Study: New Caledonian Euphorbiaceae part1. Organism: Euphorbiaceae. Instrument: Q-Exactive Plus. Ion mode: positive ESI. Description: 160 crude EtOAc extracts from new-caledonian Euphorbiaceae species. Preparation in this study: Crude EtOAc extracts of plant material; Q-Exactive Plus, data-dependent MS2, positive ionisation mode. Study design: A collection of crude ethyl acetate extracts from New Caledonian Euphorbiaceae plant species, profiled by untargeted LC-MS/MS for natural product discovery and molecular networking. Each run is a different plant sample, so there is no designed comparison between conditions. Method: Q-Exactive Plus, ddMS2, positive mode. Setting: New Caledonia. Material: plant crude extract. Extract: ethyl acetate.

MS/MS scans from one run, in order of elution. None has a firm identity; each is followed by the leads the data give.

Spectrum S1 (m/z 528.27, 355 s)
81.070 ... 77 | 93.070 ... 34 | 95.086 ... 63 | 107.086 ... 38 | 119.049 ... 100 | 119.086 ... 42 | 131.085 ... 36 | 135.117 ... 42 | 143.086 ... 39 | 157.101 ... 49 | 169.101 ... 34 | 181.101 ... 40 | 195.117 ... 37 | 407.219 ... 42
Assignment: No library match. Formula: undetermined. Small ions: 169.101 C13H13+, 157.101 C12H13+, 143.086 C11H11+, 131.085 C10H11+, 119.086 C9H11+, 107.086 C8H11+, 95.086 C7H11+, 93.070 C7H9+, 81.070 C6H9+.

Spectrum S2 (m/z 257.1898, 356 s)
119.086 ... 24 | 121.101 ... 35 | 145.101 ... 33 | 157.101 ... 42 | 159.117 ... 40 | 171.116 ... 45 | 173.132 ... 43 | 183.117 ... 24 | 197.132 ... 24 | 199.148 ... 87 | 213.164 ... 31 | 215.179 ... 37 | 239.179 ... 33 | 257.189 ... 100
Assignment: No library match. Formula: undetermined. Small ions: 173.132 C13H17+, 159.117 C12H15+, 119.086 C9H11+.

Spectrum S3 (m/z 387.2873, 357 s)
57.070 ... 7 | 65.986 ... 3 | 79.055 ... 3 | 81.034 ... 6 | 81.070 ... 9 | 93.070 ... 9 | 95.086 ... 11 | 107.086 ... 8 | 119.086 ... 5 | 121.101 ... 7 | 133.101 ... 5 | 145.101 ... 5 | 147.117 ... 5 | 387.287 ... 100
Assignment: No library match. Formula: undetermined. Small ions: 147.117 C11H15+, 119.086 C9H11+, 107.086 C8H11+, 95.086 C7H11+, 93.070 C7H9+, 81.070 C6H9+, 81.034 C5H5O+, 79.055 C6H7+, 57.070 C4H9+.
